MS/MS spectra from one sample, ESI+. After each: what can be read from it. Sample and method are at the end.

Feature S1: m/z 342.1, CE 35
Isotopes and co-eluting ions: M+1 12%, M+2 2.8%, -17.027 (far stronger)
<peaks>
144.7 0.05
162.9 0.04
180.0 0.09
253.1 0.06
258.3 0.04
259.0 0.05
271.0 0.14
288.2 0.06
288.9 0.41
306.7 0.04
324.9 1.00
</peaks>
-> Ion formula probably C12H24NO10+. The call may need more than this one scan. Elutes at 12.5 min.

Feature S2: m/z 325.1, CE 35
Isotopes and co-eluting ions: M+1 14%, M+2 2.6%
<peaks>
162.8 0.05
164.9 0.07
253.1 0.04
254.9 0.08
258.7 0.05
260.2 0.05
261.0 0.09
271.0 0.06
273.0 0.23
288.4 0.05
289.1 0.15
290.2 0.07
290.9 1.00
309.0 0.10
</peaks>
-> Ion formula probably C12H21O10+. The call may need more than this one scan. Elutes at 12.6 min.

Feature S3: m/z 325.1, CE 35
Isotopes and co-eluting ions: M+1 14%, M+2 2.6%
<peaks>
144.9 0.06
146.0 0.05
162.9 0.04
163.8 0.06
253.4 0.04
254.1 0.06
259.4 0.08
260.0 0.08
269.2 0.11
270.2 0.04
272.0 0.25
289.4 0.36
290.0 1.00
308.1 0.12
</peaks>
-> Ion formula probably C12H21O10+. The call may need more than this one scan. Elutes at 12.8 min.

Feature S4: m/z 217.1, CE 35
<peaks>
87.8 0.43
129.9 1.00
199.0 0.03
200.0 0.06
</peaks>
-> Ion formula probably C8H13N2O5+. The call may need more than this one scan. Elutes at 14.3 min.

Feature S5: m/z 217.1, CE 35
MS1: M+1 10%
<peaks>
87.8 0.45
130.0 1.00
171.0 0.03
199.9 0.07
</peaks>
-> Ion formula probably C8H13N2O5+. The call may need more than this one scan. Elutes at 14.3 min.

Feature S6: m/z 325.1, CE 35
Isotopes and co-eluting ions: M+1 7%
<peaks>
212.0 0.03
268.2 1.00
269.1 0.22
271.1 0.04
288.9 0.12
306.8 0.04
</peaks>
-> Ion formula probably C12H21O10+. The call may need more than this one scan. Elutes at 16.0 min.

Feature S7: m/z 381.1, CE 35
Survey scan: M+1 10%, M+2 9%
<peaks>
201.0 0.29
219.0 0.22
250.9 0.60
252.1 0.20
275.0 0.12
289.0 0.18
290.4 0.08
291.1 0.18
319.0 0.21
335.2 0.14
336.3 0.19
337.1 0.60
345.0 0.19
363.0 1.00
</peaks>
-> Ion formula probably C15H18NaO10+. The call may need more than this one scan. Elutes at 16.1 min.

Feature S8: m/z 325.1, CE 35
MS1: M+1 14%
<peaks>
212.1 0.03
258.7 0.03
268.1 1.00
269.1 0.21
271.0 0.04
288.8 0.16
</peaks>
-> Ion formula probably C12H21O10+. The call may need more than this one scan. Elutes at 17.1 min.

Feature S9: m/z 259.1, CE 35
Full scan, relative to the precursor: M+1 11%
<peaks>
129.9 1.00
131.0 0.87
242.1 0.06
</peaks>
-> Ion formula probably C10H15N2O6+. The call may need more than this one scan. Elutes at 17.6 min.

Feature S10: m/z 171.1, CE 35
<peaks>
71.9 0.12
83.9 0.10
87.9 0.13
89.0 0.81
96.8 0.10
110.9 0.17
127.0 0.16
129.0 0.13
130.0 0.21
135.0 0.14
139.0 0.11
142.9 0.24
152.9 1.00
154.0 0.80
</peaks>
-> Ion formula probably C7H11N2O3+. The call may need more than this one scan. Elutes at 17.7 min.

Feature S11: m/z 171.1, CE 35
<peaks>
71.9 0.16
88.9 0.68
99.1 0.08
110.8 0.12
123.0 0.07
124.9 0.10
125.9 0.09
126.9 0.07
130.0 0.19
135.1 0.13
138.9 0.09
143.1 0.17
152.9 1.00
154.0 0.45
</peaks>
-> Ion formula probably C7H11N2O3+. The call may need more than this one scan. Elutes at 17.8 min.

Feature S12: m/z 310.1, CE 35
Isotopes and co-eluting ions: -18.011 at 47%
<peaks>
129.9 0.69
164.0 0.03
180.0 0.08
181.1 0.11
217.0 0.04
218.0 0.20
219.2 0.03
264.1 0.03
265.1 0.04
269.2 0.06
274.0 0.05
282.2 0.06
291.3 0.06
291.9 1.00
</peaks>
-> Ion formula probably C11H20NO9+. The call may need more than this one scan. Elutes at 18.2 min.

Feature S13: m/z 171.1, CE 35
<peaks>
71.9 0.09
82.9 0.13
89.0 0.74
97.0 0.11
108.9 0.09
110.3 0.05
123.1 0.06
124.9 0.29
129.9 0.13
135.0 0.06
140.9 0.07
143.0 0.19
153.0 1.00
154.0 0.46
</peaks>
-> Ion formula probably C7H11N2O3+. The call may need more than this one scan. Elutes at 18.2 min.

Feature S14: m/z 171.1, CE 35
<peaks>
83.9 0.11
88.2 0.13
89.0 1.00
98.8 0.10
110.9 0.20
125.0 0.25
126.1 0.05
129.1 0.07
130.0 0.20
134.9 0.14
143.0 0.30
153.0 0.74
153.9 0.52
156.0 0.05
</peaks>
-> Ion formula probably C7H11N2O3+. The call may need more than this one scan. Elutes at 18.3 min.

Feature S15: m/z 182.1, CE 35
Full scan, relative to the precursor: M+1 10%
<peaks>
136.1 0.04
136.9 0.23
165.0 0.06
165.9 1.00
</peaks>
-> Ion formula probably C9H12NO3+. The call may need more than this one scan. Elutes at 19.4 min.

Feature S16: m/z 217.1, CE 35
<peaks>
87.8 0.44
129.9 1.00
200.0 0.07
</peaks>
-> Ion formula probably C8H13N2O5+. The call may need more than this one scan. Elutes at 20.6 min.

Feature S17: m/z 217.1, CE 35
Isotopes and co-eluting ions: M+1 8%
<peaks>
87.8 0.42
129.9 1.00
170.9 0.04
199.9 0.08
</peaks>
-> Ion formula probably C8H13N2O5+. The call may need more than this one scan. Elutes at 20.7 min.

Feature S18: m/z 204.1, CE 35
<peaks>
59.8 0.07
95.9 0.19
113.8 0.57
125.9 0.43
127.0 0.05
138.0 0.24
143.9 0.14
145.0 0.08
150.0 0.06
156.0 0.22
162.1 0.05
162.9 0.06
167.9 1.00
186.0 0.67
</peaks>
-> Ion formula probably C8H14NO5+. The call may need more than this one scan. Elutes at 21.1 min.

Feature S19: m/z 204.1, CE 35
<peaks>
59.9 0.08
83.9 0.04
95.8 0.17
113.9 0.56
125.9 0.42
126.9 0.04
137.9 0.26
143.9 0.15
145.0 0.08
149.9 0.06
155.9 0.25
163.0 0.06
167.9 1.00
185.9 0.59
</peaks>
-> Ion formula probably C8H14NO5+. The call may need more than this one scan. Elutes at 21.3 min.

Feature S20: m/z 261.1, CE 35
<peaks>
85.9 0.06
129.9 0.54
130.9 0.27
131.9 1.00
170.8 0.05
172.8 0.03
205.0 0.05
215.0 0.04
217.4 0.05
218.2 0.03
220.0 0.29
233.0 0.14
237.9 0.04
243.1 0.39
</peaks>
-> Ion formula probably C11H21N2O5+. The call may need more than this one scan. Elutes at 21.3 min.

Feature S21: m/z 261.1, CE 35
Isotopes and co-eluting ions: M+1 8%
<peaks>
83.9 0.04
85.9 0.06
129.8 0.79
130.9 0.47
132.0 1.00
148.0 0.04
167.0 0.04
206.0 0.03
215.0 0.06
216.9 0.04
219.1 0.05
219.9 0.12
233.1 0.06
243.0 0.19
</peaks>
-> Ion formula probably C11H21N2O5+. The call may need more than this one scan. Elutes at 21.5 min.

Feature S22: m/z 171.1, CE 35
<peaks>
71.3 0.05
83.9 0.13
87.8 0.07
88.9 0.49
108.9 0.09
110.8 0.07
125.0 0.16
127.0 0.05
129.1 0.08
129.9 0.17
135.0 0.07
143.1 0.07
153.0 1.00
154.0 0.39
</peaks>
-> Ion formula probably C7H11N2O3+. The call may need more than this one scan. Elutes at 21.5 min.

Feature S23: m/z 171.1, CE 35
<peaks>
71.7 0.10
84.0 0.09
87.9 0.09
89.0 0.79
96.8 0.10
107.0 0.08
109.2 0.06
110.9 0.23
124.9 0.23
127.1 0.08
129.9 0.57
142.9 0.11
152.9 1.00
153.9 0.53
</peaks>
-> Ion formula probably C7H11N2O3+. The call may need more than this one scan. Elutes at 21.6 min.

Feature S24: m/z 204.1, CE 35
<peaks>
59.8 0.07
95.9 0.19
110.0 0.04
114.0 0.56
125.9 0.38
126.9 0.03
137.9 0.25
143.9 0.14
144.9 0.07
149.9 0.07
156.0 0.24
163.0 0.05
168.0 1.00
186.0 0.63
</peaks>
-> Ion formula probably C8H14NO5+. The call may need more than this one scan. Elutes at 22.0 min.

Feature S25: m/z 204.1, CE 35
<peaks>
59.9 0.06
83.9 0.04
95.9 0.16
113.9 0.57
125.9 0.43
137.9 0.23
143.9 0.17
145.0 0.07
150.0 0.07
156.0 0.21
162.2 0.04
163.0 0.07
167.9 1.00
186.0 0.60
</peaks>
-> Ion formula probably C8H14NO5+. The call may need more than this one scan. Elutes at 22.1 min.

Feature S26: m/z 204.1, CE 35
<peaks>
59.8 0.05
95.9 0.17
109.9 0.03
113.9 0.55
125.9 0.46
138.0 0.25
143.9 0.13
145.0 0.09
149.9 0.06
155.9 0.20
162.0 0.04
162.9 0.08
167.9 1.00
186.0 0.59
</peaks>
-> Ion formula probably C8H14NO5+. The call may need more than this one scan. Elutes at 22.6 min.

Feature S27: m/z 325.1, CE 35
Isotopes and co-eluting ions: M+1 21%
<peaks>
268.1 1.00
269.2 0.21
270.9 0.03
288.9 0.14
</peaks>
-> Ion formula probably C12H21O10+. The call may need more than this one scan. Elutes at 22.6 min.

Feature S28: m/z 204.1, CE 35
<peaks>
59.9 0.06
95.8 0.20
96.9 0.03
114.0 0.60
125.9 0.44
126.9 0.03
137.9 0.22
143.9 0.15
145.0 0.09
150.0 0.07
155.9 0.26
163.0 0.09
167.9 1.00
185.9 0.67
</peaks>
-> Ion formula probably C8H14NO5+. The call may need more than this one scan. Elutes at 22.6 min.

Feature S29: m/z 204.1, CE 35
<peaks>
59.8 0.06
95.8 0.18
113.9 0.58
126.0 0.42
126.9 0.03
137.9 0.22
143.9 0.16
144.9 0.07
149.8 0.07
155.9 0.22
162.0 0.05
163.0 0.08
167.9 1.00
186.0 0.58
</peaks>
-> Ion formula probably C8H14NO5+. The call may need more than this one scan. Elutes at 23.2 min.

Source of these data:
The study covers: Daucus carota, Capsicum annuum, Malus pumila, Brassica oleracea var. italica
Instrument: LTQ-FT (Thermo Fisher Scientific)
Run details: organism: Allium cepa; isolate: KDRI2022_SE62_KP012; tissue: peeled bulb
Dataset: LC-MS analysis of 15 vegetables and fruits
Accession: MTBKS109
